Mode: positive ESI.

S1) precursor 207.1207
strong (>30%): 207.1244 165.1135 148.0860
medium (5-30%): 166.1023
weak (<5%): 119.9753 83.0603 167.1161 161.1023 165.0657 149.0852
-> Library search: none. No formula scored well. Small ions: 83.0603 C4H7N2+. Elutes at 471 s.

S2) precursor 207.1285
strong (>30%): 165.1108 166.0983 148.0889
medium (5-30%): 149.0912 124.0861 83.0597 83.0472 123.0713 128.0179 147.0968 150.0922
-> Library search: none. No formula scored well. Elutes at 461 s.

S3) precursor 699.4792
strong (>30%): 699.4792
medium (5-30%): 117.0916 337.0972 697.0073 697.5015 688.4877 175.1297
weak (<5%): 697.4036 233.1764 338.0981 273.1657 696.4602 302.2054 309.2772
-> Best ion formula, uncertain: C40H68NaO8+. This ion alone may not settle the call. Elutes at 477 s.

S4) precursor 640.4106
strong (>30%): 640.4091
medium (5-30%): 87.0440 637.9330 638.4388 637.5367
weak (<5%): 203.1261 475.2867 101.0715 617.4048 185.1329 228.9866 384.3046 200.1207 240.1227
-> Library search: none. No formula scored well. Small ions: 101.0715 C4H9N2O+, 87.0440 C4H7O2+. Elutes at 487 s.

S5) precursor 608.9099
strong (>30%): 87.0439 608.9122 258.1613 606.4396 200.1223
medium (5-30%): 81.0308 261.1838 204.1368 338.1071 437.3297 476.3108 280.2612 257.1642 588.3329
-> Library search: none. No formula scored well. Small ions: 87.0439 C4H7O2+. Elutes at 479 s.

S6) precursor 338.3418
strong (>30%): 338.3424 [C22H44NO+ precursor]
medium (5-30%): 321.3136 [C22H41O+ (loss of NH3)] 83.0864 [C6H11+] 322.3162
weak (<5%): 97.1000 100.0757 [C5H10NO+] 303.3010 135.1154 142.1238 125.0967 [C8H13O+] 170.1503 111.1158 [C8H15+] 156.1374 [C9H18NO+] 95.0841
-> Likely the lipid FA 22:1 amide (C22H43NO, [M+H]+). This scan alone may not settle the call. Confidence 0.74. Elutes at 498 s.

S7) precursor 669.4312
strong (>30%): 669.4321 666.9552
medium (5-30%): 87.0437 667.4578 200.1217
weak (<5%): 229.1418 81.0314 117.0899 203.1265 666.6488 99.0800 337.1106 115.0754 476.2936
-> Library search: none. No formula scored well. Small ions: 115.0754 C6H11O2+, 87.0437 C4H7O2+. Elutes at 496 s.

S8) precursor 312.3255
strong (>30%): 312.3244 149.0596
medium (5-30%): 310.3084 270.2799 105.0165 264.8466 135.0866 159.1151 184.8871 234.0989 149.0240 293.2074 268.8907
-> Best ion formula, uncertain: C20H42NO+. Elutes at 480 s.

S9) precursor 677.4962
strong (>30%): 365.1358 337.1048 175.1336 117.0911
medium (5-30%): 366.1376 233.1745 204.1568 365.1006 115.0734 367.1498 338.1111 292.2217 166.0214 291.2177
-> Best ion formula, uncertain: C40H69O8+. This scan alone may not settle the call. Elutes at 479 s.

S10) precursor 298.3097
strong (>30%): 298.3090 [C19H40NO+ precursor] 256.2637 [C16H34NO+ (loss of C3H6)]
medium (5-30%): 257.2655
weak (<5%): 167.1053 212.1718 241.0293 137.1326 258.2918 275.1627 230.8877 232.8668 144.1410 83.0863 155.1819
-> Ion C19H40NO+, likely [M+H]+ of C19H39NO; structure open. Class: Fatty Acyls. This scan alone may not settle the call. Confidence 0.92. Elutes at 471 s.
Possible structures for C19H39NO [M+H]+ (probability): Palmitoylisopropylamide, CCCCCCCCCCCCCCCC(=O)NC(C)C 0.30; Hexadecanoic acid propylamide, CCCCCCCCCCCCCCCC(=O)NCCC 0.03; other 0.67

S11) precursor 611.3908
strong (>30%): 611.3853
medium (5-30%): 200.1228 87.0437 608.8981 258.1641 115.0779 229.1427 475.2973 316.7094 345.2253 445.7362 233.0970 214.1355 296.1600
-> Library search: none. No formula scored well. Small ions: 87.0437 C4H7O2+. Elutes at 476 s.

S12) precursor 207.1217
strong (>30%): 165.1132 [C8H13N4+ (loss of C2H2O)] 207.1231 [C10H15N4O+ precursor] 148.0867 [C8H10N3+ (loss of C2H5NO)]
medium (5-30%): 166.0994 124.0888 83.0607 [C4H7N2+] 166.1193 165.0915
weak (<5%): 133.0824 125.0720 150.0651 [C7H8N3O+ (loss of C3H7N)] 162.0146 167.0826 168.0690
-> Ion C10H15N4O+, likely [M+H]+ of C10H14N4O; structure open. Confidence 0.81. Elutes at 471 s.

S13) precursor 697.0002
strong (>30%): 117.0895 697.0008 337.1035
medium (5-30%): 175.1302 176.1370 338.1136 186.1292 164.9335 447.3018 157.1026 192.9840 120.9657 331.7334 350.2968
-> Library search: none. No formula scored well. Elutes at 479 s.

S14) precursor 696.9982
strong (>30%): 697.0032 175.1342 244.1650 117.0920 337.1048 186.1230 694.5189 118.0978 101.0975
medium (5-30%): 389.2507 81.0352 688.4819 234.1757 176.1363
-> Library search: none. No formula scored well. Small ions: 118.0978 C4H12N3O+. Elutes at 478 s.

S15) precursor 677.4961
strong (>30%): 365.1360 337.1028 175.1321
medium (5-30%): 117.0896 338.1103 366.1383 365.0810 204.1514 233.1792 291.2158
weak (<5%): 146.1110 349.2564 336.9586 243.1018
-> Best ion formula, uncertain: C40H69O8+. This scan alone may not settle the call. Elutes at 480 s.

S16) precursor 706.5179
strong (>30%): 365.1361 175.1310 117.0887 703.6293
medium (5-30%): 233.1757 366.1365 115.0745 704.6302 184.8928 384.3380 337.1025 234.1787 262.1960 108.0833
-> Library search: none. No formula scored well. Elutes at 492 s.

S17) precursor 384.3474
strong (>30%): 338.3428 [C22H44NO+ (loss of CH2O2)]
medium (5-30%): 339.3452 149.1236 321.3195 128.1143
weak (<5%): 86.0526 84.9645 133.0848 304.3014 167.1303 284.8873 83.0845 157.1442 322.3413
-> Ion C23H46NO3+, likely [M+H]+ of C23H45NO3; structure open. Confidence 0.81. Elutes at 457 s.
Possible structures for C23H45NO3 [M+H]+ (probability): 2-amino-8-oxotricosanoic acid, CCCCCCCCCCCCCCCC(=O)CCCCCC(N)C(=O)O 0.14; other 0.86

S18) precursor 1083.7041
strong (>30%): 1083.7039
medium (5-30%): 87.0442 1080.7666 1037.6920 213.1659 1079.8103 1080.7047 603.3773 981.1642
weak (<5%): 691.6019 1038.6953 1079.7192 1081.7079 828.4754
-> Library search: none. No formula scored well. Small ions: 87.0442 C4H7O2+. Elutes at 458 s.

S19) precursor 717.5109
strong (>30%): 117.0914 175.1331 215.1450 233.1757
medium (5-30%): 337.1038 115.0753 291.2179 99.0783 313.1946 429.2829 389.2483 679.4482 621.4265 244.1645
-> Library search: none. No formula scored well. Small ions: 117.0914 C6H13O2+, 115.0753 C6H11O2+. Elutes at 491 s.

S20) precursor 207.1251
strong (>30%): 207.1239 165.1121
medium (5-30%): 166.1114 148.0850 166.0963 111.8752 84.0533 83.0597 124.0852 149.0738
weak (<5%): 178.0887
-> The ion is C10H15N4O+. This scan alone may not settle the call. Elutes at 463 s.

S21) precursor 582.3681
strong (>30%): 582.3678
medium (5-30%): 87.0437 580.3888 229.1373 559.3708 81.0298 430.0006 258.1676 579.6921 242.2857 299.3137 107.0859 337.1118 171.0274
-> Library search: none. No formula scored well. Small ions: 107.0859 C8H11+, 87.0437 C4H7O2+. Elutes at 467 s.

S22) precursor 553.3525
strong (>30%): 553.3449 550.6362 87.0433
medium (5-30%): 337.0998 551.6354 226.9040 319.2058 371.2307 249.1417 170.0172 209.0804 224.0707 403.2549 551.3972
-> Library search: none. No formula scored well. Small ions: 87.0433 C4H7O2+. Elutes at 461 s.

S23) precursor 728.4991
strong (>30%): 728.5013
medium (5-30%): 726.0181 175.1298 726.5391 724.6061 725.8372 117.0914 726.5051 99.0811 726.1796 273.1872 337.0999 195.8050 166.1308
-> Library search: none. No formula scored well. Small ions: 117.0914 C6H13O2+, 99.0811 C6H11O+. Elutes at 488 s.

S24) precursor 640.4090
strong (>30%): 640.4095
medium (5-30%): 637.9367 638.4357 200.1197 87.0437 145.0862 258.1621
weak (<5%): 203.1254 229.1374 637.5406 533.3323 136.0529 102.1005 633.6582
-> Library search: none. No formula scored well. Small ions: 145.0862 C7H13O3+, 87.0437 C4H7O2+. Elutes at 488 s.

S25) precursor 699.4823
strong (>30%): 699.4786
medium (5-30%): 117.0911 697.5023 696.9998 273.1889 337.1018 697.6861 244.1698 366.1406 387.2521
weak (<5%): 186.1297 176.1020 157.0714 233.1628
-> Best ion formula, uncertain: C40H68NaO8+. This ion alone may not settle the call. Elutes at 477 s.

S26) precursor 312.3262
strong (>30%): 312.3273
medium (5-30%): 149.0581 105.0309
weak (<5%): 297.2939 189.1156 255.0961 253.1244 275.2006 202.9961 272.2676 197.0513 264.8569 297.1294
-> Best ion formula, uncertain: C20H42NO+. This scan alone may not settle the call. Elutes at 492 s.

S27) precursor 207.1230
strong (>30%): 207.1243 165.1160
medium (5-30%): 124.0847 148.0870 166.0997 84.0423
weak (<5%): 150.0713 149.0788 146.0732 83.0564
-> Best ion formula, uncertain: C10H15N4O+. This scan alone may not settle the call. Elutes at 485 s.

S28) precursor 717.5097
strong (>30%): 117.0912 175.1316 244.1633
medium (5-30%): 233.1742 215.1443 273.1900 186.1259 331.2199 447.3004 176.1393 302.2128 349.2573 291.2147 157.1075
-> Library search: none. No formula scored well. Small ions: 157.1075 C6H13N4O+, 117.0912 C6H13O2+. Elutes at 492 s.

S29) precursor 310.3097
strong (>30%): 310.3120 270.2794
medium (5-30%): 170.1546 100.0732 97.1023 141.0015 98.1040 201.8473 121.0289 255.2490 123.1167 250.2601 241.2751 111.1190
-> Best ion formula, uncertain: C20H40NO+. Elutes at 463 s.

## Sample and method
Species: Homo sapiens
Acquired on: maXis
Material: feces
Study: Danone fermentation study
